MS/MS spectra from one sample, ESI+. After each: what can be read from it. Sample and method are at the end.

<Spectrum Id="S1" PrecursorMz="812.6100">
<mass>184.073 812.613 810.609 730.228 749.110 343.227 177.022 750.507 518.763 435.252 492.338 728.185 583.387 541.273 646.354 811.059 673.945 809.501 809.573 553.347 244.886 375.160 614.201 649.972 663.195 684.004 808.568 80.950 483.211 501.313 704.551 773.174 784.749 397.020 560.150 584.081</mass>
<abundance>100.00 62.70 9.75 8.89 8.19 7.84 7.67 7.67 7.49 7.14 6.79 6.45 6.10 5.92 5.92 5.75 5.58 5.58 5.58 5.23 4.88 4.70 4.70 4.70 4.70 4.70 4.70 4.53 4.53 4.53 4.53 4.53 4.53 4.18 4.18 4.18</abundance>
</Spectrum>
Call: [M+H]+ of PC 38:3, C46H86NO8P. This scan alone may not settle the call. (p = 0.90). Retention time: 292 s.
Peaks:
- 492.338 C25H51NO6P+
- 812.613 C46H87NO8P+ (precursor)

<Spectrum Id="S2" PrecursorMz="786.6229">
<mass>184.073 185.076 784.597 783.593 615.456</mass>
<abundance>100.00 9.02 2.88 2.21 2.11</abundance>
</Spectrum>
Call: Tentative composition C44H86N2O7P+. The selected precursor is its M+1 isotope peak. (p = 0.72). Retention time: 336 s.

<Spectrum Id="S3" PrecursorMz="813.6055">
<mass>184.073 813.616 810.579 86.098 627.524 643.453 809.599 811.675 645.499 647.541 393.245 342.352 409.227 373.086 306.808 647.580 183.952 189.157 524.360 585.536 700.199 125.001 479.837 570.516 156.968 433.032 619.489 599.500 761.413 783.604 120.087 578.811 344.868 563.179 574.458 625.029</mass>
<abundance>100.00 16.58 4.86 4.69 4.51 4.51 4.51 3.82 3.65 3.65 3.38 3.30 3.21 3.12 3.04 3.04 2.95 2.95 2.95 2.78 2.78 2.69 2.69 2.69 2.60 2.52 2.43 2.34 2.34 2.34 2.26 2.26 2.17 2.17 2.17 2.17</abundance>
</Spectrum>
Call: Tentative composition C45H86N2O8P+. This scan alone may not settle the call. (p = 0.73). Retention time: 365 s.
Peaks:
- 86.098 C5H12N+
- 184.073 C5H15NO4P+
- 813.616 C45H86N2O8P+ (precursor)

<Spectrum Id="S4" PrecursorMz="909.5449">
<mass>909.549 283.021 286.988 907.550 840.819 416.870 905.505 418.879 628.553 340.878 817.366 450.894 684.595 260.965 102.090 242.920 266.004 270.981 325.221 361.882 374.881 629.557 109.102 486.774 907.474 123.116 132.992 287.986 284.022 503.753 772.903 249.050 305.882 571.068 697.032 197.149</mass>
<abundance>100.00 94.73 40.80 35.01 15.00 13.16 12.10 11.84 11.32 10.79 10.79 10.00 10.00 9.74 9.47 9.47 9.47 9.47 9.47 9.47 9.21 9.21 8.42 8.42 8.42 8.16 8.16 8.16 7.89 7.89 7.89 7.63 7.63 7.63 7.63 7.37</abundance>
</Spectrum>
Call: Probably PI 38:4, C47H83O13P, as [M+Na]+. (p = 0.74). Retention time: 451 s.
Peaks:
- 109.102 C8H13+
- 123.116 C9H15+
- 197.149 C10H22NaO2+
- 325.221 C15H33O7+
- 909.549 C47H83NaO13P+ (precursor)

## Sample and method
Organism: Homo sapiens
Acquired on: maXis
Preparation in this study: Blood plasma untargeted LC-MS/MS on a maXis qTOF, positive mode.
Material: blood plasma
Treatment: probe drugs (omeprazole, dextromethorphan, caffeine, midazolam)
Method: LC-MS/MS positive mode maXis
Clinical group: before antibiotics
Time: 120 min after dosing
Title: INN - Drug Metabolism Blood
Keywords: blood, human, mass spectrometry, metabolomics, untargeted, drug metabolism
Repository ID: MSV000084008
